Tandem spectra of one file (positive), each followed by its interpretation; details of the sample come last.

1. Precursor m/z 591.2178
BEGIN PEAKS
70.9429 = 0.091
107.0496 = 0.083 C7H7O+
118.0652 = 0.186 C8H8N+
126.1283 = 0.028
132.0807 = 0.060 C9H10N+
132.9730 = 0.029
144.0810 = 0.121 C10H10N+
146.0600 = 0.752 C9H8NO+
147.0441 = 0.041 C9H7O2+
159.0909 = 0.036
170.0605 = 0.047 C11H8NO+
188.0706 = 1.000 C11H10NO2+
205.0972 = 0.364 C11H13N2O2+
214.9737 = 0.035
364.9771 = 0.032
564.3374 = 0.034
END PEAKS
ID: Best ion formula, uncertain: C28H35N2O12+. Energy setting: 27.5.

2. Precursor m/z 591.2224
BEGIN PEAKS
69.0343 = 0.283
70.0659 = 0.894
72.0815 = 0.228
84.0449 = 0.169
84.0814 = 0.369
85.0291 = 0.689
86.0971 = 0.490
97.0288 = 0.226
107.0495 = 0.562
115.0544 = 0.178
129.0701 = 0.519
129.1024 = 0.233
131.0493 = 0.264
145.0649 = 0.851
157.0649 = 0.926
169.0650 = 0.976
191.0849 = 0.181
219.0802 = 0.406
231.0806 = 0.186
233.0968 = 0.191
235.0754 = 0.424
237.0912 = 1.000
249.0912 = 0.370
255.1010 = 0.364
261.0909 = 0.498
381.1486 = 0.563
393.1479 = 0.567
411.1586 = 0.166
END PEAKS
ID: Low-mass fragments fit 157.0649 C11H9O+, 145.0649 C10H9O+, 129.1024 C6H13N2O+, 129.0701 C10H9+, 115.0544 C9H7+, 107.0495 C7H7O+, 97.0288 C5H5O2+, 86.0971 C5H12N+, 85.0291 C4H5O2+, 84.0814 C5H10N+, 84.0449 C4H6NO+. Energy setting: 27.5.

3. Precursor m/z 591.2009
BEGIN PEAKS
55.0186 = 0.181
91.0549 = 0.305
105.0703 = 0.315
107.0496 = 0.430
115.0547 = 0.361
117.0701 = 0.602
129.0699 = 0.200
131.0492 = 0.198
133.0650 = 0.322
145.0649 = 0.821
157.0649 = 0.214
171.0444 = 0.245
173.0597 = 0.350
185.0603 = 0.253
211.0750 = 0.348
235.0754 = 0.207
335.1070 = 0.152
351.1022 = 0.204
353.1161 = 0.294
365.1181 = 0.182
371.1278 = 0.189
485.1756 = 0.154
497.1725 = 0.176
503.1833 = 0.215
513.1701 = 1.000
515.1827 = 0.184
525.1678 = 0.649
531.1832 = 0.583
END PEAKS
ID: Low-mass fragments fit 157.0649 C11H9O+, 145.0649 C10H9O+, 129.0699 C10H9+, 117.0701 C9H9+, 115.0547 C9H7+, 107.0496 C7H7O+, 105.0703 C8H9+, 91.0549 C7H7+. Energy setting: 27.5.

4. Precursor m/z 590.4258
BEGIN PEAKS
57.0707 = 0.210 C4H9+
71.0862 = 0.427 C5H11+
85.1017 = 0.239 C6H13+
87.0447 = 0.127 C4H7O2+
89.0602 = 1.000
91.0547 = 0.148 C7H7+
93.0705 = 0.077 C7H9+
95.0496 = 0.035
105.0703 = 0.060 C8H9+
107.0494 = 0.033
107.0856 = 0.039
119.0491 = 0.039
119.0858 = 0.057 C9H11+
121.0650 = 0.297 C8H9O+
131.0705 = 0.051 C6H11O3+
133.0860 = 0.663
135.0801 = 0.071 C9H11O+
147.0804 = 0.099 C10H11O+
149.0958 = 0.064 C10H13O+
163.1117 = 0.044 C11H15O+
165.0909 = 0.133 C10H13O2+
177.1122 = 0.208
209.1171 = 0.072 C12H17O3+
247.2054 = 0.167 C17H27O+
291.2318 = 0.337 C19H31O2+
335.2581 = 0.073
447.2586 = 0.079 C22H39O9+
573.4018 = 0.142 C31H57O9+ loss of NH3
END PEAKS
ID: [M+NH4]+ of C31H56O9; a weak lead is CCCCCCCCCc1ccc(OCCOCCOCCOCCOCCOCCOCCOCCO)cc1 or something close to it. Likely class: Phenol ethers. Energy setting: 27.5.
Possible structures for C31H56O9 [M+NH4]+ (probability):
  CCCCCCCCCc1ccc(OCCOCCOCCOCCOCCOCCOCCOCCO)cc1 0.30
  CCCCCCC(C)(C)c1ccc(OCCOCCOCCOCCOCCOCCOCCOCCO)cc1 0.20
  none of these 0.50

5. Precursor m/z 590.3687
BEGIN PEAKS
57.0707 = 0.025
69.0707 = 0.061 C5H9+
71.0864 = 0.028
79.0549 = 0.041 C6H7+
81.0706 = 0.026
83.0861 = 0.027
89.0602 = 0.048
103.0545 = 0.020
105.0703 = 0.328 C8H9+
133.0649 = 1.000 C9H9O+
337.2762 = 0.020
END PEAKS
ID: Best ion formula, uncertain: C33H52NO8+. Energy setting: 27.5.

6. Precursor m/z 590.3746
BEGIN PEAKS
68.0502 = 0.009
70.0659 = 0.358
72.0815 = 0.044
84.0814 = 0.042
86.0970 = 0.021
88.0763 = 0.019
89.0603 = 0.062 C4H9O2+
96.0811 = 0.016
107.0495 = 0.022 C7H7O+
114.0916 = 0.287
132.1021 = 0.013
158.1177 = 0.009
176.1281 = 0.060 C8H18NO3+
220.1542 = 0.029 C10H22NO4+
264.1804 = 0.048 C12H26NO5+
308.2068 = 0.039 C14H30NO6+
352.2329 = 0.033 C16H34NO7+
396.2590 = 0.022 C18H38NO8+
590.3742 = 1.000 precursor
END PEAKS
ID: Best ion formula, uncertain: C26H56NO13+. This spectrum alone may not be enough to confirm it. Energy setting: 27.5.

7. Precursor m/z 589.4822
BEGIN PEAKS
55.0551 = 0.155 C4H7+
57.0707 = 0.433 C4H9+
67.0550 = 0.369 C5H7+
69.0706 = 0.191 C5H9+
71.0863 = 0.248 C5H11+
79.0549 = 0.333 C6H7+
81.0705 = 0.443 C6H9+
91.0547 = 0.497 C7H7+
93.0704 = 0.367 C7H9+
95.0859 = 0.453 C7H11+
105.0702 = 0.501 C8H9+
107.0858 = 0.226 C8H11+
109.1015 = 0.173 C8H13+
119.0857 = 0.470 C9H11+
121.1012 = 0.152 C9H13+
131.0854 = 0.204 C10H11+
133.1012 = 0.351 C10H13+
135.1167 = 0.168 C10H15+
145.1010 = 0.202 C11H13+
147.1168 = 0.454 C11H15+
159.1165 = 0.178 C12H15+
161.1324 = 0.340 C12H17+
231.2116 = 0.134 C17H27+
241.1950 = 0.453 C18H25+
259.2055 = 0.882 C18H27O+
313.2734 = 1.000
333.2417 = 0.535
589.4857 = 0.148 precursor
END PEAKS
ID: The ion is C37H65O5+. Likely class: Glycerolipids. Energy setting: 27.5.

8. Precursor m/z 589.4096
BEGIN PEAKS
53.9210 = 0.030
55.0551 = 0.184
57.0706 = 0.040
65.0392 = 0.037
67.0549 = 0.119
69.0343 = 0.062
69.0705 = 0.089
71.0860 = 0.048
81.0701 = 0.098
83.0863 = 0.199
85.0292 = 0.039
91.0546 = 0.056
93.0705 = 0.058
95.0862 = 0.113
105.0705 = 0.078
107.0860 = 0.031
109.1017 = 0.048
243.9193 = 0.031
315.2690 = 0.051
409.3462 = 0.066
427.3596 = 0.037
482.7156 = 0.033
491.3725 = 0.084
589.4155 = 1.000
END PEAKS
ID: Low-mass fragments fit 109.1017 C8H13+, 107.0860 C8H11+, 105.0705 C8H9+, 95.0862 C7H11+, 93.0705 C7H9+, 91.0546 C7H7+, 85.0292 C4H5O2+, 81.0701 C6H9+, 71.0860 C5H11+, 69.0705 C5H9+, 67.0549 C5H7+, 65.0392 C5H5+. Energy setting: 27.5.

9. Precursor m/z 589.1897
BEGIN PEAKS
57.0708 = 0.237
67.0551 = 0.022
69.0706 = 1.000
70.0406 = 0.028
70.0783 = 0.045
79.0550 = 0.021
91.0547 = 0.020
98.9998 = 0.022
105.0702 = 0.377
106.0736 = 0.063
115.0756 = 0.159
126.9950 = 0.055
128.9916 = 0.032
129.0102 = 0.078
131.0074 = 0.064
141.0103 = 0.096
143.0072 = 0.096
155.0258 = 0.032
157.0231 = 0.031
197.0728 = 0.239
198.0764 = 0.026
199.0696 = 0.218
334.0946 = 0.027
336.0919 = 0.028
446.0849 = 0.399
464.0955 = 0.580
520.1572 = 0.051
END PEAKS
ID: Low-mass fragments fit 115.0756 C6H11O2+, 105.0702 C8H9+. Energy setting: 27.5.

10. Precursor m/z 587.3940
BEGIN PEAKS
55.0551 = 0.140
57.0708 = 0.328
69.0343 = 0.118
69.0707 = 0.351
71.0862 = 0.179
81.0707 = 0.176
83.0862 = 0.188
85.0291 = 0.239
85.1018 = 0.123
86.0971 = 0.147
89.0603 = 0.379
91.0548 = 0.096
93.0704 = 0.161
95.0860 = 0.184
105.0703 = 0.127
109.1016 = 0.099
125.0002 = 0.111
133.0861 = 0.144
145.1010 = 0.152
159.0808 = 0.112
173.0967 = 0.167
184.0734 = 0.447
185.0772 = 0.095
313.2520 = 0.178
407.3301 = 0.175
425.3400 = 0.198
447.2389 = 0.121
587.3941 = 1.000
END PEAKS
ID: Low-mass fragments fit 133.0861 C6H13O3+, 109.1016 C8H13+, 105.0703 C8H9+, 95.0860 C7H11+, 93.0704 C7H9+, 91.0548 C7H7+, 89.0603 C4H9O2+, 86.0971 C5H12N+, 85.1018 C6H13+, 85.0291 C4H5O2+, 83.0862 C6H11+, 71.0862 C5H11+. Energy setting: 27.5.

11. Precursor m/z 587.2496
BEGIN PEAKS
108.0811 = 0.097 C7H10N+
136.0756 = 0.098 C8H10NO+
138.0914 = 0.067 C8H12NO+
166.0862 = 0.079 C9H12NO2+
225.1021 = 0.101 C14H13N2O+
237.1022 = 0.070 C15H13N2O+
239.0812 = 0.067 C14H11N2O2+
241.0970 = 0.274 C14H13N2O2+
251.0806 = 0.075
253.0970 = 0.366 C15H13N2O2+
265.0970 = 0.291 C16H13N2O2+
266.1046 = 0.211
267.1126 = 0.342 C16H15N2O2+
293.0917 = 0.182
295.1075 = 0.177
311.1020 = 0.091
378.1806 = 0.104 C19H26N2O6+•
388.1645 = 0.071
404.1602 = 0.160 C20H24N2O7+•
406.1759 = 0.418 C20H26N2O7+•
446.1713 = 0.087 C25H24N3O5+
447.1791 = 0.204 C25H25N3O5+•
448.1866 = 1.000 C25H26N3O5+
464.1815 = 0.565 C25H26N3O6+
465.1890 = 0.230
466.1976 = 0.240 C25H28N3O6+
569.2382 = 0.111
587.2435 = 0.126
END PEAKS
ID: Best ion formula, uncertain: C32H35N4O7+. Energy setting: 27.5.

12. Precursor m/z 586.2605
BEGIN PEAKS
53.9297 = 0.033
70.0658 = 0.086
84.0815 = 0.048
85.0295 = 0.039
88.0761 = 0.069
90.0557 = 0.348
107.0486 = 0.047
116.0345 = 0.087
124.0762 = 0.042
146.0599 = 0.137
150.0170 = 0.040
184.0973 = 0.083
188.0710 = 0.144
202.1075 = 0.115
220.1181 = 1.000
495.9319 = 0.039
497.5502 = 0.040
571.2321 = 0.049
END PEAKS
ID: Candidate ion formulas, none certain: C29H41NNaO10+ 0.16. Low-mass fragments fit 146.0599 C9H8NO+, 116.0345 C4H6NO3+, 90.0557 C3H8NO2+, 88.0761 C4H10NO+, 70.0658 C4H8N+. Energy setting: 27.5.

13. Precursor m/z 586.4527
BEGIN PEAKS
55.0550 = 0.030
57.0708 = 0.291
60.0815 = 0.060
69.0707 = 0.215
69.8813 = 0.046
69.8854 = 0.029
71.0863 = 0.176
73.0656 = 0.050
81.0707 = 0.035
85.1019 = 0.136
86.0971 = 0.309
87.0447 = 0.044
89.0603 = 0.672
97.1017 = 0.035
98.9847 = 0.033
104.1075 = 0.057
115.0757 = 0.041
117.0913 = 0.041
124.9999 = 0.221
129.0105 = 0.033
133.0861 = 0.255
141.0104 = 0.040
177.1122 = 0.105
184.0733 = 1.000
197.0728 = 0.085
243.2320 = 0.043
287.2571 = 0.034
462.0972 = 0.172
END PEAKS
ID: Low-mass fragments fit 133.0861 C6H13O3+, 104.1075 C5H14NO+, 89.0603 C4H9O2+, 86.0971 C5H12N+, 85.1019 C6H13+. Energy setting: 27.5.

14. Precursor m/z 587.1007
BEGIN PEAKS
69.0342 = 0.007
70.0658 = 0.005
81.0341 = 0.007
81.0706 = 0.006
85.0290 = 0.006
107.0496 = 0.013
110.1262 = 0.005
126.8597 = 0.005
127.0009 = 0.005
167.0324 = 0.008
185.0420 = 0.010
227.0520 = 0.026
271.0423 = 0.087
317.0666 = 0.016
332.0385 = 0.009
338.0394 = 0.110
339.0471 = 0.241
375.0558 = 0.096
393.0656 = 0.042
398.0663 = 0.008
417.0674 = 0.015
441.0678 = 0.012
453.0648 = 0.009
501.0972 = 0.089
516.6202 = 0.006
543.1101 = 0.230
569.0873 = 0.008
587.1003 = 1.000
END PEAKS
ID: Ion C25H24NaO15+, likely [M+Na]+ of C25H24O15; structure open. Energy setting: 27.5.

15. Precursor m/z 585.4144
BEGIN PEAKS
55.0551 = 0.194 C4H7+
67.0550 = 0.286 C5H7+
69.0706 = 0.179 C5H9+
79.0548 = 0.261 C6H7+
81.0705 = 0.380 C6H9+
83.0861 = 0.105 C6H11+
85.0290 = 0.113 C4H5O2+
91.0548 = 0.263 C7H7+
93.0704 = 0.242 C7H9+
95.0860 = 0.246 C7H11+
105.0702 = 0.294 C8H9+
107.0858 = 0.161 C8H11+
109.1014 = 0.119 C8H13+
117.0700 = 0.108 C9H9+
119.0857 = 0.239 C9H11+
121.1014 = 0.104 C9H13+
131.0856 = 0.150 C10H11+
133.1012 = 0.177 C10H13+
145.1010 = 0.143 C11H13+
147.1168 = 0.104 C11H15+
159.1167 = 0.104 C12H15+
275.2004 = 0.473 C18H27O2+
299.0549 = 0.198
329.0652 = 1.000
330.0688 = 0.107
423.1070 = 0.148
567.4029 = 0.119
585.4144 = 0.180 precursor
END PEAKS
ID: The ion is C36H57O6+. Energy setting: 27.5.

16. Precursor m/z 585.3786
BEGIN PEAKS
55.0551 = 0.191 C4H7+
57.0708 = 0.166 C4H9+
67.0550 = 0.125 C5H7+
69.0343 = 0.198 C4H5O+
69.0707 = 0.209 C5H9+
70.0407 = 0.161
81.0705 = 0.155 C6H9+
83.0862 = 0.257 C6H11+
85.0291 = 0.313 C4H5O2+
91.0546 = 0.141 C7H7+
93.0704 = 0.246 C7H9+
95.0861 = 0.165 C7H11+
97.0289 = 0.123 C5H5O2+
107.0859 = 0.290 C8H11+
110.0350 = 0.123
121.1015 = 0.192 C9H13+
145.1016 = 0.106 C11H13+
173.0964 = 0.132 C12H13O+
201.1278 = 0.140 C14H17O+
227.1428 = 0.129 C16H19O+
311.2351 = 0.158
405.3160 = 0.125 C29H41O+
423.3262 = 0.147 C29H43O2+
445.2219 = 0.126 C25H33O7+
447.2381 = 0.234 C25H35O7+
487.2672 = 0.108
501.2842 = 0.151
585.3784 = 1.000 precursor
END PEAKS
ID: Best ion formula, uncertain: C35H53O7+. Energy setting: 27.5.

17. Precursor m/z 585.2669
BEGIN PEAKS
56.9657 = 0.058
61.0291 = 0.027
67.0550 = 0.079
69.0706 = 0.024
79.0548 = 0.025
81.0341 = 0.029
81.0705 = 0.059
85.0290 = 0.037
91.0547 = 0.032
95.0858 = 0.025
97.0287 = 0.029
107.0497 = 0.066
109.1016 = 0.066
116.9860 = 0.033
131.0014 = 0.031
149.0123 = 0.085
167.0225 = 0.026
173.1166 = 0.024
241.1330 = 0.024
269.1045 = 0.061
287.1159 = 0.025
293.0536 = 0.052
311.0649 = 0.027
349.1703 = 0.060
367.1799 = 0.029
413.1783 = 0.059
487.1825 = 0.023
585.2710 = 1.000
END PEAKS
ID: Low-mass fragments fit 109.1016 C8H13+, 107.0497 C7H7O+, 97.0287 C5H5O2+, 95.0858 C7H11+, 91.0547 C7H7+, 85.0290 C4H5O2+, 81.0705 C6H9+, 81.0341 C5H5O+, 79.0548 C6H7+, 69.0706 C5H9+. Energy setting: 27.5.

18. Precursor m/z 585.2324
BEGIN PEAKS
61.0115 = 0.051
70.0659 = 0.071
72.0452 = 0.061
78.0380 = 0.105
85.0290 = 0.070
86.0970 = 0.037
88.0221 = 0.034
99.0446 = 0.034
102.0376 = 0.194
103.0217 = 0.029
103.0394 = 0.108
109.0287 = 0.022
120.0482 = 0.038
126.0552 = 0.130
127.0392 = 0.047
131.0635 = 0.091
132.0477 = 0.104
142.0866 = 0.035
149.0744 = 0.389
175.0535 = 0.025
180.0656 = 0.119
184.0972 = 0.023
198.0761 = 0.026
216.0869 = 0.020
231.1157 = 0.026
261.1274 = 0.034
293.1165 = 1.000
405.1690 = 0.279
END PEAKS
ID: Low-mass fragments fit 126.0552 C6H8NO2+, 103.0394 C4H7O3+, 85.0290 C4H5O2+. Energy setting: 27.5.

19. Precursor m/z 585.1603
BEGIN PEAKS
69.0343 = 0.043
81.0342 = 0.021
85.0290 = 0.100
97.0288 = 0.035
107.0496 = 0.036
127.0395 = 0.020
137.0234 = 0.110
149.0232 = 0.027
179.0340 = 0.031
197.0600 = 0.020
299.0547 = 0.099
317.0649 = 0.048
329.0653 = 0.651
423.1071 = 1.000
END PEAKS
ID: Ion C29H29O13+, likely [M+H]+ of C29H28O13; structure open. Energy setting: 27.5.

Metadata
Organism listed for the study: Cucurbita moschata
Mass spectrometer: Q Exactive
Dataset: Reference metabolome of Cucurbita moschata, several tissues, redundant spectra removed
